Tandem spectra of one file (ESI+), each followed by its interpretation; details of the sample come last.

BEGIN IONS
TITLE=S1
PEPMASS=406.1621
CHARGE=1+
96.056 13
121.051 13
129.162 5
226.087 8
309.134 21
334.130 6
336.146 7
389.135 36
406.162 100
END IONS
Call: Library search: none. Formula candidates: C20H20N7O3+, score 0.18. Mass differences fit NH3 to 389.135. Low-mass fragments fit 121.051 C5H5N4+, 96.056 C4H6N3+. Retention time: 0.5 min.

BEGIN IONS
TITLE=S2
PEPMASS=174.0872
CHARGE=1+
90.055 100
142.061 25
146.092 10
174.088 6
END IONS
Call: Likely formula C6H11N3O3 ([M+H]+, ion C6H12N3O3+). Likely class: Carboxylic acids and derivatives. Estimated probability 0.70. Retention time: 0.3 min.
Peak assignments: 90.055 C3H8NO2+; 142.061 C5H8N3O2+; 146.092 C5H12N3O2+; 174.088 C6H12N3O3+ precursor

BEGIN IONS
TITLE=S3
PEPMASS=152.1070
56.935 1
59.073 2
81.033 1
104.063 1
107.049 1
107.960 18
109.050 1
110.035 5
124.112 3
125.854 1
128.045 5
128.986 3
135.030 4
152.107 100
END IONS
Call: Composition C9H14NO+; not identified further. This scan alone may not settle the call. Retention time: 0.5 min.

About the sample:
Source given for the study: environmental samples
Acquired on: Q Exactive
Preparation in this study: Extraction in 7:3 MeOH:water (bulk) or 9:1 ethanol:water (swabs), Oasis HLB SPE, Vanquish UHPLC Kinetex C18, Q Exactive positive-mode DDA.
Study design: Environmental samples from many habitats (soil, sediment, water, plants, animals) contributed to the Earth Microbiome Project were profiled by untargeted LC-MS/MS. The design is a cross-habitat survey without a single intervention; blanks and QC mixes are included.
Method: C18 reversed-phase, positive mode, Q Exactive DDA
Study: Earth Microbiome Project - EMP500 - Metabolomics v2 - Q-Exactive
